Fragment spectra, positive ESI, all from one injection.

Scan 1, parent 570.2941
217.1954:100(C16H25+)  235.2060:97(C16H27O+)  309.2431:53(C19H33O3+)  95.0857:49(C7H11+)  81.0701:44(C6H9+)  109.1014:29(C8H13+)  121.1015:26(C9H13+)  135.1170:26(C10H15+)  133.1012:26(C10H13+)  123.1168:19(C9H15+)
Result: Ion C25H48NO11S+, likely [M+NH4]+ of C25H44O11S; structure open. Confidence 0.86. Retention 580 s.

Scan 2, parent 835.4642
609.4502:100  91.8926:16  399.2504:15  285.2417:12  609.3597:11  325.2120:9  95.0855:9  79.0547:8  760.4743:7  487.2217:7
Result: Low-mass fragments fit 95.0855 C7H11+, 79.0547 C6H7+. No confident formula. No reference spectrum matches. Retention 782 s.

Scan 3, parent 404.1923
151.0756:100(C9H11O2+)  179.0705:50(C10H11O3+)  91.0543:48(C7H7+)  147.0442:37(C9H7O2+)  119.0493:28(C8H7O+)  137.0599:24(C8H9O2+)  109.0649:11(C7H9O+)  197.0810:10(C10H13O4+)  211.0965:9(C11H15O4+ (C7H15NO5 lost))  105.0336:7(C7H5O+)
Result: Ion C18H30NO9+, likely [M+NH4]+ of C18H26O9; structure open. Confidence 0.88. Retention 531 s.

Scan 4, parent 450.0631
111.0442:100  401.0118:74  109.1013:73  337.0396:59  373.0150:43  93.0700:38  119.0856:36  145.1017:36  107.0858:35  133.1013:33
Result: Low-mass fragments fit 145.1017 C11H13+, 133.1013 C10H13+, 119.0856 C9H11+, 111.0442 C6H7O2+, 109.1013 C8H13+, 107.0858 C8H11+, 93.0700 C7H9+. No confident formula. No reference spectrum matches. Retention 611 s.

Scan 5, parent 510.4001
255.2324:100(C16H31O2+)  283.1744:19  89.0599:13(C4H9O2+)  133.0859:11(C6H13O3+)  93.0699:8(C7H9+)  315.0837:8  315.0514:7  318.3777:4  145.1013:4(C11H13+)  112.9319:4
Result: Tentatively CCCCCCCCCCCCCC(=O)OCCOCCOCCOCCOCCOCCO or a related isomer (C26H52O8, [M+NH4]+). Confidence 0.62. Retention 655 s.
Candidates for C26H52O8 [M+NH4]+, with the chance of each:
- CCCCCCCCCCCCCC(=O)OCCOCCOCCOCCOCCOCCO, p=0.62
- other, p=0.38

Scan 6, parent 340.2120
149.0235:100(C8H5O3+ (C10H25NO2 lost))  207.1017:63(C12H15O3+ (C6H15NO2 lost))  231.1018:23  291.1593:22(C17H23O4+ (CH7NO lost))  323.1853:17(C18H27O5+ (NH3 lost))  291.1224:16  203.1070:14  221.1177:12(C13H17O3+ (C5H13NO2 lost))  305.1748:11(C18H25O4+ (H2O + NH3 lost))  263.1286:11(C15H19O4+ (C3H11NO lost))
Result: Ion C18H30NO5+, likely [M+NH4]+ of C18H26O5; structure open. Confidence 0.87. Retention 546 s.

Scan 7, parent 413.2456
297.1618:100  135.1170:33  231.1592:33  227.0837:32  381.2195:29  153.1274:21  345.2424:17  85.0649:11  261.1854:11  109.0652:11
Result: Losses from the precursor: CH4O to 381.2195. Low-mass fragments fit 153.1274 C10H17O+, 135.1170 C10H15+, 109.0652 C7H9O+, 85.0649 C5H9O+. Tentative formulas, best first: C22H38O5P+, score 0.42. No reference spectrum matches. Retention 668 s.

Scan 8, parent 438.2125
389.1577:100  343.1544:93(C20H23O5+ (C2H9NO3 lost))  421.1805:79  75.0445:67(C3H7O2+)  283.1330:64  311.1280:63(C19H19O4+ (C3H13NO4 lost))  371.1477:60  329.1385:58(C19H21O5+ (C3H11NO3 lost))  403.1683:57  361.1647:55(C20H25O6+ (C2H7NO2 lost))
Result: Ion C22H32NO8+, likely [M+NH4]+ of C22H28O8; structure open. Confidence 0.95. Retention 509 s.

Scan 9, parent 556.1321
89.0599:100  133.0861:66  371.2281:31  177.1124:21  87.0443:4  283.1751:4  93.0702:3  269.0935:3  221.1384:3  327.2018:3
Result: Low-mass fragments fit 133.0861 C6H13O3+, 89.0599 C4H9O2+. Often a marker: 133.0861 (polyethylene glycol unit), 89.0599 (polyethylene glycol unit); isomers are possible. No confident formula. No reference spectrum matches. Retention 639 s.

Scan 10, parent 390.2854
107.0857:100(C8H11+)  287.2009:89(C19H27O2+ (CH13NO4 lost))  95.0856:73(C7H11+)  255.1747:66  93.0701:65(C7H9+)  171.1169:65(C13H15+)  131.0857:64(C10H11+)  135.0805:63(C9H11O+)  157.1014:56(C12H13+)  81.0701:56(C6H9+)
Result: Best ion formula, uncertain: C20H40NO6+. This spectrum alone may not be enough to confirm it. Confidence 0.65. Retention 621 s.

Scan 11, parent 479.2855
307.2272:100  285.2428:56(C17H33O3+ (C6H10O7 lost))  93.0700:51(C7H9+)  109.1014:45(C8H13+)  81.0703:45(C6H9+)  107.0857:42(C8H11+)  95.0855:41(C7H11+)  121.1016:39(C9H13+)  79.0546:38(C6H7+)  135.0808:37(C9H11O+)
Result: Ion C23H43O10+, likely [M+H]+ of C23H42O10; structure open. A better scan would help confirm this. Confidence 0.92. Retention 594 s.

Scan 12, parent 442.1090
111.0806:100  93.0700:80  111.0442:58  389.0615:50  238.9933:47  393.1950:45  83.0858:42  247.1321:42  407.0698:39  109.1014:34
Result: Low-mass fragments fit 111.0806 C7H11O+, 111.0442 C6H7O2+, 109.1014 C8H13+, 93.0700 C7H9+, 83.0858 C6H11+. Tentative formulas, best first: C20H25ClNO6S+, score 0.12; C17H20N3O11+, score 0.12. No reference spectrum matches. Retention 574 s.

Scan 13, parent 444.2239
395.1730:100  317.1389:82(C18H21O5+ (C3H13NO4 lost))  335.1493:75(C18H23O6+ (C3H11NO3 lost))  421.0612:61  377.1601:61(C20H25O7+ (CH9NO2 lost))  257.1175:59  349.1646:57(C19H25O6+ (C2H9NO3 lost))  363.1439:52(C19H23O7+ (C2H11NO2 lost))  303.1230:48  275.1284:47
Result: Ion C21H34NO9+, likely [M+NH4]+ of C21H30O9; structure open. Confidence 0.93. Retention 503 s.

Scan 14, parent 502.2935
184.0736:100(C5H15NO4P+)  313.2741:12(C19H37O3+ (C6H8NO4P lost))  86.0966:12(C5H12N+)  125.0000:6(C2H6O4P+)  104.1071:2  95.0856:1  119.0855:1  81.0702:1  109.1011:1  93.0698:1
Result: Best ion formula, uncertain: C25H45NO7P+. Confidence 0.55. Retention 525 s.

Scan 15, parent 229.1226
121.0286:100(C7H5O2+ (C8H12 lost))  229.1222:43(precursor)  211.1265:34  81.0339:31(C5H5O+ (C10H12O lost))  161.0966:19(C11H13O+ (C4H4O lost))  131.0857:19(C10H11+ (C5H6O2 lost))  91.0544:19(C7H7+ (C8H10O2 lost))  93.0702:17(C7H9+ (C8H8O2 lost))  81.0701:17(C6H9+ (C9H8O2 lost))  145.1013:17(C11H13+ (C4H4O2 lost))
Result: Ion C15H17O2+, likely [M+H]+ of C15H16O2; structure open. Confidence 0.88. Retention 615 s.

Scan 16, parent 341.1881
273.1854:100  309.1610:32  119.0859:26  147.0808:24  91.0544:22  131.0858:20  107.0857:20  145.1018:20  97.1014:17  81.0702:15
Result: Losses from the precursor: CH4O to 309.1610. Tentative formulas, best first: C18H30O4P+, score 0.80. The first would be C18H29O4P as [M+H]+. If C18H30O4P+: fragment formulas: 309.1610 C17H26O3P+, 147.0808 C10H11O+, 145.1018 C11H13+, 131.0858 C10H11+, 119.0859 C9H11+, 107.0857 C8H11+, 97.1014 C7H13+, 91.0544 C7H7+, 81.0702 C6H9+. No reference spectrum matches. Retention 633 s.

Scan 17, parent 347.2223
315.0556:100  115.0391:100(C5H7O3+)  105.0700:31(C8H9+)  93.0701:29(C7H9+)  95.0857:27(C7H11+)  131.0856:27(C10H11+)  79.0546:26(C6H7+)  133.1014:24(C10H13+)  91.0543:24(C7H7+)  81.0702:23(C6H9+)
Result: The ion is C21H31O4+. Confidence 0.97. Retention 604 s.

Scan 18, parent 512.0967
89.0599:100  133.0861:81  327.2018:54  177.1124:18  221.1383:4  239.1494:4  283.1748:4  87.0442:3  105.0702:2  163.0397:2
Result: Low-mass fragments fit 133.0861 C6H13O3+, 89.0599 C4H9O2+. Often a marker: 133.0861 (polyethylene glycol unit), 89.0599 (polyethylene glycol unit); isomers are possible. No confident formula. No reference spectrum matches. Retention 641 s.

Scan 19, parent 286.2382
268.3002:100  254.2119:93(C15H28NO2+ (CH4O lost))  208.2064:17(C14H26N+ (C2H6O3 lost))  95.0857:15(C7H11+ (C9H21NO3 lost))  181.0417:14  109.1014:13(C8H13+ (C8H19NO3 lost))  83.0857:11(C6H11+)  135.1171:11(C10H15+ (C6H17NO3 lost))  251.2007:10(C16H27O2+ (H2O + NH3 lost))  191.1796:10(C14H23+ (C2H9NO3 lost))
Result: Ion C16H32NO3+, likely [M+H]+ of C16H31NO3; structure open. Confidence 0.93. Retention 592 s.

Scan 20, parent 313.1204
245.1175:100(C15H17O3+ (CH5ClO lost))  119.0857:16(C9H11+ (C7H11ClO4 lost))  268.2639:16  281.0935:15(C15H18ClO3+ (CH4O lost))  199.1117:11(C14H15O+ (C2H7ClO3 lost))  157.1014:10(C12H13+ (C4H9ClO4 lost))  253.0987:10(C14H18ClO2+ (C2H4O2 lost))  185.0964:10(C13H13O+ (C3H9ClO3 lost))  172.1697:10  142.1593:9
Result: Ion C16H22ClO4+, likely [M+H]+ of C16H21ClO4; structure open. Confidence 0.86. Retention 569 s.

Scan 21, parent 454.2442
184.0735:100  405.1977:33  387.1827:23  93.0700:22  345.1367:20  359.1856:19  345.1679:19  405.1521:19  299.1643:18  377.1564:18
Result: Low-mass fragments fit 93.0700 C7H9+. No confident formula. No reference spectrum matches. Retention 520 s.

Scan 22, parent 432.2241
179.1069:100(C11H15O2+)  293.1756:39  351.2177:22  351.1442:12  165.0911:12(C10H13O2+)  231.1020:10(C14H15O3+)  135.0807:10(C9H11O+)  123.0805:10(C8H11O+)  119.0858:10(C9H11+)  163.0757:10(C10H11O2+)
Result: Best ion formula, uncertain: C21H30N5O5+. This spectrum alone may not be enough to confirm it. Confidence 0.77. Retention 533 s.
Candidates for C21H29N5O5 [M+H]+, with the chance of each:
- CC(C)CC(NC(=O)C(N)CC(N)=O)C(=O)NC(Cc1c[nH]c2ccccc12)C(=O)O, p=0.05
- CCC(C)C(NC(=O)C(N)CC(N)=O)C(=O)NC(Cc1c[nH]c2ccccc12)C(=O)O, p=0.04
- CC(C)CC(N)C(=O)NC(CC(N)=O)C(=O)NC(Cc1c[nH]c2ccccc12)C(=O)O, p=0.03
- other, p=0.88

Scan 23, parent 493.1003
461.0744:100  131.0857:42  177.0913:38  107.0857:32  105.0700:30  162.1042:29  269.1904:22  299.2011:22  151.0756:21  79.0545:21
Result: Losses from the precursor: CH4O to 461.0744. Low-mass fragments fit 151.0756 C9H11O2+, 131.0857 C10H11+, 107.0857 C8H11+, 105.0700 C8H9+, 79.0545 C6H7+. Tentative formulas, best first: C22H27BrClN4O2+, score 0.25. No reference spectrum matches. Retention 642 s.

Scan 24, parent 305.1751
199.1695:100  305.1756:27(precursor)  273.1488:27(C17H21O3+ (CH4O lost))  245.1539:22(C16H21O2+ (C2H4O2 lost))  119.0856:15(C9H11+ (C9H14O4 lost))  213.1280:14(C15H17O+ (C3H8O3 lost))  245.1178:14(C15H17O3+ (C3H8O lost))  149.0598:13(C9H9O2+ (C9H16O2 lost))  185.1329:13(C14H17+ (C4H8O4 lost))  171.1172:12(C13H15+ (C5H10O4 lost))
Result: The ion is C18H25O4+. Confidence 1.00. Retention 597 s.

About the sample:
Source given for the study: Ocean Environmental Samples
Mass spectrometer: Q Exactive
Method: Q Exactive
Project: 220420 EcoHABMBARI0421 EnvMetabOrbi
Tags: Ocean
MassIVE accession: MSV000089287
